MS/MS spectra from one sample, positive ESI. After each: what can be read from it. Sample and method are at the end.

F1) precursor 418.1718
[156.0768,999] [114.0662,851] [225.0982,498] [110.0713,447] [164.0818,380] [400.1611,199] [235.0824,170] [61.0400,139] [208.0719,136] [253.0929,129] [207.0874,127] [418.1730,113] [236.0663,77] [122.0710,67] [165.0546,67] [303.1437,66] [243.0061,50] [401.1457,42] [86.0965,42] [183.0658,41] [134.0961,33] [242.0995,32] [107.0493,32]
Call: [M+H]+ of C19H23N5O6; a weak lead is NC(CC(=O)O)C(=O)NC(Cc1cnc[nH]1)C(=O)NC(Cc1ccccc1)C(=O)O or something close to it. Retention 35 s.
Ranked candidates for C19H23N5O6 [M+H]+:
NC(CC(=O)O)C(=O)NC(Cc1cnc[nH]1)C(=O)NC(Cc1ccccc1)C(=O)O 26%
other 74%
Peak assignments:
86.0965: C5H12N+
110.0713: C5H8N3+
114.0662: C4H8N3O+
122.0710: C6H8N3+
156.0768: C6H10N3O2+
164.0818: C8H10N3O+
165.0546: C9H9O3+
207.0874: C9H11N4O2+
208.0719: C9H10N3O3+
225.0982: C9H13N4O3+
235.0824: C10H11N4O3+
236.0663: C10H10N3O4+
253.0929: C10H13N4O4+
303.1437: C15H19N4O3+
400.1611: C19H22N5O5+ (H2O lost)
401.1457: C19H21N4O6+ (NH3 lost)
418.1730: precursor

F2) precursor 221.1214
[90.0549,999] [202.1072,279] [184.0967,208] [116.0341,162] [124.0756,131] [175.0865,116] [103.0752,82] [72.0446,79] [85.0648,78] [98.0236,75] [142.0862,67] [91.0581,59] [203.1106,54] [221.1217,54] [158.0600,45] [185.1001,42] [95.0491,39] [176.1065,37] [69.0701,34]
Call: Likely pantothenic acid, CC(C)(CO)C(O)C(=O)NCCC(=O)O (C9H17NO5, [M+H]+). The selected precursor is its M+1 isotope peak. Retention 35 s.

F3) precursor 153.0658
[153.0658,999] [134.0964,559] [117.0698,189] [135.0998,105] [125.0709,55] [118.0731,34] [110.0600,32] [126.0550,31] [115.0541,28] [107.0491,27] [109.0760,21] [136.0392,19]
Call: The ion is C7H9N2O2+. Retention 36 s.

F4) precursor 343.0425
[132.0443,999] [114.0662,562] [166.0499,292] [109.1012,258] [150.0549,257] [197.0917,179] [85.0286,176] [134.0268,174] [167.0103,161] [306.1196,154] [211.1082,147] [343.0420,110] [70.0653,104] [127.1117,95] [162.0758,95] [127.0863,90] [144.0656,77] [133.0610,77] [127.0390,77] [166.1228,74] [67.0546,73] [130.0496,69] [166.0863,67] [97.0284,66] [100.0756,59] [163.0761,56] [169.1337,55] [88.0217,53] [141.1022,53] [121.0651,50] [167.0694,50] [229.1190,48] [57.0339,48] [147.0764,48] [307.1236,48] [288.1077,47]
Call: Neutral losses: C6H8O6 to 167.0103. Low-mass fragments fit 144.0656 C6H10NO3+, 141.1022 C7H13N2O+, 130.0496 C5H8NO3+, 127.1117 C8H15O+, 127.0390 C6H7O3+, 121.0651 C8H9O+, 114.0662 C4H8N3O+, 109.1012 C8H13+, 100.0756 C5H10NO+, 97.0284 C5H5O2+, 85.0286 C4H5O2+, 70.0653 C4H8N+, 67.0546 C5H7+. Retention 36 s.

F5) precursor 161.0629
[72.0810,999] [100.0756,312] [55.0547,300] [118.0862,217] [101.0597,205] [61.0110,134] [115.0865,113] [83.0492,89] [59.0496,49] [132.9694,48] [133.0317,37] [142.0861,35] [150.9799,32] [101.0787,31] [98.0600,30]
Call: Best ion formula, uncertain: C7H13O2S+. Another ion of the same compound would help confirm this. Some main peaks are unassigned, so the spectrum may be mixed. Retention 37 s.

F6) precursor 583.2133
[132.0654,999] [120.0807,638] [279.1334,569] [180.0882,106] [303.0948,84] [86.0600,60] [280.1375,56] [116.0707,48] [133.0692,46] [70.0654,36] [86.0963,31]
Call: Low-mass fragments fit 132.0654 C5H10NO3+, 120.0807 C8H10N+, 86.0600 C4H8NO+. Possible markers: 120.0807 (phenylalanine immonium). Retention 37 s.

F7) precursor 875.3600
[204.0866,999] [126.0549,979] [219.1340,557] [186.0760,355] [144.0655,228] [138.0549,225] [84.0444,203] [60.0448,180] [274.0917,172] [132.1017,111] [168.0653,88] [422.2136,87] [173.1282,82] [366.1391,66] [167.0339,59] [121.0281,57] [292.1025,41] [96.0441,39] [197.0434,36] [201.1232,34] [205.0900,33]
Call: Best ion formula, uncertain: C34H59N4O22+. Retention 38 s.
Peak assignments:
60.0448: C2H6NO+
84.0444: C4H6NO+
121.0281: C7H5O2+
126.0549: C6H8NO2+
132.1017: C6H14NO2+
138.0549: C7H8NO2+
144.0655: C6H10NO3+
167.0339: C8H7O4+
168.0653: C8H10NO3+
173.1282: C8H17N2O2+
186.0760: C8H12NO4+
204.0866: C8H14NO5+
219.1340: C9H19N2O4+
274.0917: C11H16NO7+
292.1025: C11H18NO8+
366.1391: C14H24NO10+
422.2136: C17H32N3O9+

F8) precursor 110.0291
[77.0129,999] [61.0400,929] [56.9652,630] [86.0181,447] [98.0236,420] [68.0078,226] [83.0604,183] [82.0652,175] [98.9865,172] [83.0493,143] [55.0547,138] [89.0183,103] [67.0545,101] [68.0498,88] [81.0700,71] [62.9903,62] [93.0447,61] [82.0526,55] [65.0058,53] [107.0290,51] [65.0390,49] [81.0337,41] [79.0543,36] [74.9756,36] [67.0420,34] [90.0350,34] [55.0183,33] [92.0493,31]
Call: Not annotated. Retention 39 s.

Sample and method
Species: Homo sapiens
Instrument: Q Exactive
Preparation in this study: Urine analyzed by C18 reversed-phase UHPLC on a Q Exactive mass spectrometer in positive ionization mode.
Clinical group: type 1 diabetes
Material: urine
Method: C18 RP-UHPLC positive mode, Q Exactive
Project: SEED Grants - - Urine
Repository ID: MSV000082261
